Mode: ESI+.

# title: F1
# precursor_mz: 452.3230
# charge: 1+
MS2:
163.1333 | 999 C8H19O3+ (piece *OCCOCCOCCCC); 145.1227 | 682 C8H17O2+ (piece *CCOCCOCCCC); 155.0707 | 678 C8H11O3+
317.1968 | 540; 217.1078 | 379 C10H17O5+; 255.1599 | 301
157.0863 | 214 C8H13O3+; 261.1341 | 134; 173.0813 | 127 C8H13O4+
107.0705 | 109 C4H11O3+; 111.0443 | 82 C6H7O2+; 273.1703 | 45
Assignment: Likely Bis[2-(2-butoxyethoxy)ethyl] hexandioate, CCCCOCCOCCOC(=O)CCCCC(=O)OCCOCCOCCCC (C22H42O8, [M+NH4]+). Estimated probability 0.72. It comes off at 292 s.
Structure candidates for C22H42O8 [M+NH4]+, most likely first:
Bis[2-(2-butoxyethoxy)ethyl] hexandioate, CCCCOCCOCCOC(=O)CCCCC(=O)OCCOCCOCCCC: 0.72
bis[2-[2-(2-methylpropoxy)ethoxy]ethyl] hexanedioate, CC(C)COCCOCCOC(=O)CCCCC(=O)OCCOCCOCC(C)C: 0.07
bis[2-(2-butoxyethoxy)ethyl] 3-methylpentanedioate, CCCCOCCOCCOC(=O)CC(C)CC(=O)OCCOCCOCCCC: 0.03
not listed: 0.18

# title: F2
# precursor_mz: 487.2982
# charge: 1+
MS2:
375.1734 | 999 C21H28O4P+ loss of C8H16; 319.1104 | 238 C17H20O4P+ loss of C12H24; 431.2360 | 108 C25H36O4P+ loss of C4H8
Assignment: Tentatively CC(C)(C)c1cc2c(c(C(C)(C)C)c1)OP(=O)(O)Oc1c(cc(C(C)(C)C)cc1C(C)(C)C)C2 (C29H43O4P, [M+H]+). Likely class: Organic phosphoric acids and derivatives. Estimated probability 0.54. It comes off at 306 s.
Structure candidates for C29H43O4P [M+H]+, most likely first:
CC(C)(C)c1cc2c(c(C(C)(C)C)c1)OP(=O)(O)Oc1c(cc(C(C)(C)C)cc1C(C)(C)C)C2: 0.54
CC(C)(C)c1ccc2c(C(C)(C)C)c1Cc1c(C(C)(C)C)ccc(c1C(C)(C)C)OP(=O)(O)O2: 0.04
COP1(=O)Oc2c(cc(C(C)(C)C)cc2C(C)(C)C)-c2cc(C(C)(C)C)cc(C(C)(C)C)c2O1: 0.04
CC(C)(C)c1cc2c(c(C(C)(C)C)c1)Cc1c(cc(C(C)(C)C)cc1C(C)(C)C)OP(=O)(O)O2: 0.04
not listed: 0.34

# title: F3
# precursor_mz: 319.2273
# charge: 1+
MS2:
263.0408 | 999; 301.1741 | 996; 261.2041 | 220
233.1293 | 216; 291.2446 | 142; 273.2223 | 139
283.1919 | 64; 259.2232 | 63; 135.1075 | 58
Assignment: Ion formula probably C20H31O3+. Much of the strong signal is not assigned to this ion. It comes off at 320 s.

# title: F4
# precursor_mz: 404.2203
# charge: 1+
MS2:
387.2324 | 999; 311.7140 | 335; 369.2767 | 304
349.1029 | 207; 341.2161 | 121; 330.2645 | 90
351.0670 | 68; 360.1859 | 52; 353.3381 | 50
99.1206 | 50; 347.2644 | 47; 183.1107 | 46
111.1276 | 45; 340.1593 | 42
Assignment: Ion formula probably C22H26N7O+. A better scan would help confirm this. Much of the strong signal is not assigned to this ion. It comes off at 274 s.

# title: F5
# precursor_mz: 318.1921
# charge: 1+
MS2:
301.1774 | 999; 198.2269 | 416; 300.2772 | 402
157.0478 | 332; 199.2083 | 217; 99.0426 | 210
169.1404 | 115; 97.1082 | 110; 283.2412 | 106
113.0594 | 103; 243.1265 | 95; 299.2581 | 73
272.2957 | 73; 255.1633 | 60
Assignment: The ion is C15H28NO6+. A better scan would help confirm this. It comes off at 200 s.

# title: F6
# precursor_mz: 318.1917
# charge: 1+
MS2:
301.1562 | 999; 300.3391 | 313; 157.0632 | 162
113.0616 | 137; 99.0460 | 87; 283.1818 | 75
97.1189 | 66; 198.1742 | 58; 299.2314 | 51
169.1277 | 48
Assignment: The ion is C15H28NO6+. A better scan would help confirm this. It comes off at 224 s.

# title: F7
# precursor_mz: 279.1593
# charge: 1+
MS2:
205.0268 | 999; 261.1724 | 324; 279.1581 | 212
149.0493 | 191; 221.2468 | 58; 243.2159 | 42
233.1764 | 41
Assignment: The ion is C16H23O4+. A better scan would help confirm this. Much of the strong signal is not assigned to this ion. It comes off at 313 s.

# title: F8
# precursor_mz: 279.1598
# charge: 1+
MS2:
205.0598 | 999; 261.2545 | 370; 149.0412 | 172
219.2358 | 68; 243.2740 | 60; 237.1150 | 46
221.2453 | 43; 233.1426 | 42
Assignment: The ion is C16H23O4+. A better scan would help confirm this. Much of the strong signal is not assigned to this ion. It comes off at 289 s.

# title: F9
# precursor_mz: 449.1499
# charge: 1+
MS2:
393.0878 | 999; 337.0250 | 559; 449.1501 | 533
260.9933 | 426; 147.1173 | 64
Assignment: Precursor loses C4H8 to 393.0878. Fragments with one fitting formula: 147.1173 C11H15+. It comes off at 292 s.

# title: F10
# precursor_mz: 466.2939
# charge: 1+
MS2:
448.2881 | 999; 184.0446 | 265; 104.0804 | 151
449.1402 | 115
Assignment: Ion formula probably C22H45NO7P+. A better scan would help confirm this. It comes off at 309 s.

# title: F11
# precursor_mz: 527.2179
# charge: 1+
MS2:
227.0689 | 999 C7H16O6P+; 401.2105 | 892 C20H34O6P+ loss of C2H7O4P; 127.0159 | 742 C2H8O4P+
245.0947 | 601 C11H18O4P+; 189.0318 | 282 C7H10O4P+; 241.0635 | 264 C11H14O4P+
197.0582 | 178 C6H14O5P+; 179.0475 | 125 C6H12O4P+; 101.0599 | 43 C5H9O2+
Assignment: Ion C22H41O10P2+, likely [M+H]+ of C22H40O10P2; structure open. Estimated probability 0.81. It comes off at 263 s.
Structure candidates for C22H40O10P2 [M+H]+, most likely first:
COP(=O)(OC)OCC(CO)(CO)COP(=O)(OC)Oc1ccc(C(C)(C)C)cc1C(C)(C)C (in silico): 0.14
not listed: 0.86

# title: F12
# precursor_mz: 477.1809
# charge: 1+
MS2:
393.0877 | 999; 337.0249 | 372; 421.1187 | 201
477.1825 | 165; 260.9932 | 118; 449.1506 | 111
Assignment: Precursor loses C2H4 to 449.1506, C4H8 to 421.1187. Tentative formulas, best first: C22H29N4O6S+, score 0.39. It comes off at 280 s.

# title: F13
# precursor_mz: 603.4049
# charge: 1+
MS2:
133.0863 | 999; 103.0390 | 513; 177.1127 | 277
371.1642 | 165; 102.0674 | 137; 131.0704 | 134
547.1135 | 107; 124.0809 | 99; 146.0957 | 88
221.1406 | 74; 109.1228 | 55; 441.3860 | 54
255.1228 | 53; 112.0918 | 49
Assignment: Fragments with one fitting formula: 133.0863 C6H13O3+, 131.0704 C6H11O3+, 103.0390 C4H7O3+. It comes off at 296 s.

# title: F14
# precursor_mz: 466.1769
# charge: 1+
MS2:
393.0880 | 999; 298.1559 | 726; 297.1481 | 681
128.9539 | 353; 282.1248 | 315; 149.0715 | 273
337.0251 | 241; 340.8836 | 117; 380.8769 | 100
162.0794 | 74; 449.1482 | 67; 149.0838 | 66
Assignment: Tentative formulas, best first: C28H24N3O4+, score 0.70. If right, neutral C28H23N3O4, [M+H]+. Under C28H24N3O4+: peaks explained: 393.0880 C24H13N2O4+, 282.1248 C16H16N3O2+, 149.0715 C8H9N2O+. It comes off at 171 s.

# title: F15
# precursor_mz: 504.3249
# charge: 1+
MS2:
375.1732 | 999 C21H28O4P+ loss of C8H19N; 431.2356 | 732 C25H36O4P+ loss of C4H11N; 487.2978 | 210 C29H44O4P+ loss of NH3
217.0992 | 68 C10H18O3P+; 448.1759 | 59; 319.1104 | 51 C17H20O4P+ loss of C12H27N
121.0287 | 40
Assignment: Ion formula probably C29H47NO4P+. Estimated probability 0.59. It comes off at 298 s.
Structure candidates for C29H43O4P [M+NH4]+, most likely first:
CC(C)(C)c1cc2c(c(C(C)(C)C)c1)OP(=O)(O)Oc1c(cc(C(C)(C)C)cc1C(C)(C)C)C2: 0.47
not listed: 0.53

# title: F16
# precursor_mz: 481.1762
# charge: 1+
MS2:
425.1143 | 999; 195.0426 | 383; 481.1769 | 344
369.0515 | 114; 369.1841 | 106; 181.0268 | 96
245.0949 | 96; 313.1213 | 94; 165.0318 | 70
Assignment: Precursor loses C4H8 to 425.1143. Tentative formulas, best first: C20H35O9P2+, score 0.33; C25H31NaO6P+, score 0.15. It comes off at 307 s.

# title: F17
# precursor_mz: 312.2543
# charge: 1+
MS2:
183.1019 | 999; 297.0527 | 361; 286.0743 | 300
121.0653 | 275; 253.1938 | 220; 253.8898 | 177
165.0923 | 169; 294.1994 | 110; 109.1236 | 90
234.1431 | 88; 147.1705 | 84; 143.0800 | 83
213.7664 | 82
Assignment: Ion formula probably C18H34NO3+. It comes off at 213 s.

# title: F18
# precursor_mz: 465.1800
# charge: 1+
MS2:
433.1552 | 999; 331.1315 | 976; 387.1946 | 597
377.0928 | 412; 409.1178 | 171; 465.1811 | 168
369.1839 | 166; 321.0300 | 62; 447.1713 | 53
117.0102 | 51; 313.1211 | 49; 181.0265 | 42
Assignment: Precursor loses C4H8 to 409.1178. Tentative formulas, best first: C20H35O8P2+, score 0.21. It comes off at 265 s.

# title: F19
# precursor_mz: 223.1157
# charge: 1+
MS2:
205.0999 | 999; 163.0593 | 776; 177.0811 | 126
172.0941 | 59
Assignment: The ion is C13H19OS+. A better scan would help confirm this. Much of the strong signal is not assigned to this ion. It comes off at 233 s.

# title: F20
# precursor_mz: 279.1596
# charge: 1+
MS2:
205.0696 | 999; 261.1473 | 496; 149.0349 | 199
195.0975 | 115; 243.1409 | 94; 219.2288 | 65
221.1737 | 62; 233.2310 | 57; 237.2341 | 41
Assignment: The ion is C16H23O4+. A better scan would help confirm this. Much of the strong signal is not assigned to this ion. It comes off at 217 s.

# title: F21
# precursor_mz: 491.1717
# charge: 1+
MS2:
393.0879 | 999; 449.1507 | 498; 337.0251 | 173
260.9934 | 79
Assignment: Not annotated. It comes off at 238 s.

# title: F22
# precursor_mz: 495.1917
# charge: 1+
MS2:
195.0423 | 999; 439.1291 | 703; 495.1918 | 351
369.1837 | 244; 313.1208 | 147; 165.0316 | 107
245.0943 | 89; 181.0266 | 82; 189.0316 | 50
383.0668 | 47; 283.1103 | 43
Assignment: Precursor loses C4H8 to 439.1291. Tentative formulas, best first: C21H37O9P2+, score 0.86. If right, neutral C21H36O9P2, [M+H]+. Under C21H37O9P2+: assigned ions: 439.1291 C17H29O9P2+, 383.0668 C13H21O9P2+, 369.1837 C19H30O5P+, 313.1208 C15H22O5P+, 283.1103 C14H20O4P+, 245.0943 C11H18O4P+, 195.0423 C6H12O5P+, 189.0316 C7H10O4P+, 181.0266 C5H10O5P+, 165.0316 C5H10O4P+. It comes off at 277 s.

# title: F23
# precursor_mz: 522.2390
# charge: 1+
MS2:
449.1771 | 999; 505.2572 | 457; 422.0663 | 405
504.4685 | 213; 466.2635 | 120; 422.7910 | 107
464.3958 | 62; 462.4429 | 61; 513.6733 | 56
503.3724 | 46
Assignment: Ion formula probably C32H32N3O4+. A better scan would help confirm this. It comes off at 303 s.

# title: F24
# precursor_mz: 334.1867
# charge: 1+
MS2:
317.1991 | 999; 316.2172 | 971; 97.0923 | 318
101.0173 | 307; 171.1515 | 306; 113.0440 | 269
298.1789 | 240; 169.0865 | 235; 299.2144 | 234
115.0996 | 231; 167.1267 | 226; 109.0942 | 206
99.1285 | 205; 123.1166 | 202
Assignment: The ion is C15H28NO7+. A better scan would help confirm this. It comes off at 199 s.

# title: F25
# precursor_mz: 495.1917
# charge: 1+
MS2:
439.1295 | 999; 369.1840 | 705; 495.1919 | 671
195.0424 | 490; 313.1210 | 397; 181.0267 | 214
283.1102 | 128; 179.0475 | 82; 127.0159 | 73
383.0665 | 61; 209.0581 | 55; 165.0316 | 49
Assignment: Precursor loses C4H8 to 439.1295. Tentative formulas, best first: C21H37O9P2+, score 0.82. If right, neutral C21H36O9P2, [M+H]+. Under C21H37O9P2+: peaks explained: 439.1295 C17H29O9P2+, 383.0665 C13H21O9P2+, 369.1840 C19H30O5P+, 313.1210 C15H22O5P+, 283.1102 C14H20O4P+, 209.0581 C7H14O5P+, 195.0424 C6H12O5P+, 181.0267 C5H10O5P+, 179.0475 C6H12O4P+, 165.0316 C5H10O4P+, 127.0159 C2H8O4P+. It comes off at 243 s.

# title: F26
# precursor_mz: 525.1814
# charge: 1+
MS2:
469.1188 | 999 C21H27O8P2+ loss of C4H8; 337.0250 | 543 C11H15O8P2+ loss of C14H20; 525.1823 | 445 C25H35O8P2+ (precursor)
413.0565 | 374 C17H19O8P2+ loss of C8H16; 239.0476 | 55 C11H12O4P+; 147.1175 | 53 C11H15+
Assignment: Ion formula probably C25H35O8P2+. Estimated probability 0.67. It comes off at 309 s.
Structure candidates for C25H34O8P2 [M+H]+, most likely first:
CC(C)(C)c1ccc(OP2(=O)OCC3(COP(=O)(Oc4ccccc4)OC3)CO2)c(C(C)(C)C)c1 (in silico): 0.13
not listed: 0.87

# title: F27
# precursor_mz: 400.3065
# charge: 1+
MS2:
271.1547 | 999 C14H23O5+ loss of C8H19N; 165.0913 | 373 C10H13O2+; 121.0650 | 363 C8H9O+
133.0862 | 250; 277.2158 | 98; 209.1181 | 74 C12H17O3+ loss of C10H25NO2
213.0557 | 73; 315.8476 | 56; 199.0745 | 55
252.7605 | 54; 90.0799 | 53; 129.0264 | 49
283.2447 | 47; 329.3755 | 44
Assignment: Tentatively Triton X-45(n=4), CC(C)(C)CC(C)(C)c1ccc(OCCOCCOCCOCCO)cc1 or a related isomer (C22H38O5, [M+NH4]+). Estimated probability 0.52. It comes off at 239 s.
Structure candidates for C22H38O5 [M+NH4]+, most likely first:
Triton X-45(n=4), CC(C)(C)CC(C)(C)c1ccc(OCCOCCOCCOCCO)cc1: 0.42
CCCCCC(C)(C)c1ccc(OCCOCCOCCOCCO)cc1: 0.04
not listed: 0.54

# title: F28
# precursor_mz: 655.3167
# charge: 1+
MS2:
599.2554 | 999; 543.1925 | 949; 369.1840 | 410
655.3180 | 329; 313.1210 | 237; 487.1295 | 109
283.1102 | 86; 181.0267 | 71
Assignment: Precursor loses C4H8 to 599.2554. Tentative formulas, best first: C33H53O9P2+, score 0.21. It comes off at 324 s.

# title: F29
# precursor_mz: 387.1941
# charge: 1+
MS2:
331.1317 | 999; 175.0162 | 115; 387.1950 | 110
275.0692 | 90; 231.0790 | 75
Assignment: Precursor loses C4H8 to 331.1317. Tentative formulas, best first: C19H32O6P+, score 0.46. It comes off at 255 s.

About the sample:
Sample origin: Homo sapiens
Mass spectrometer: LTQ Velos ETD
Sample metadata: method: LC-MS/MS lipidomics, positive mode; material: cerebrospinal fluid; clinical group: reference population, no known metabolic disease
Title: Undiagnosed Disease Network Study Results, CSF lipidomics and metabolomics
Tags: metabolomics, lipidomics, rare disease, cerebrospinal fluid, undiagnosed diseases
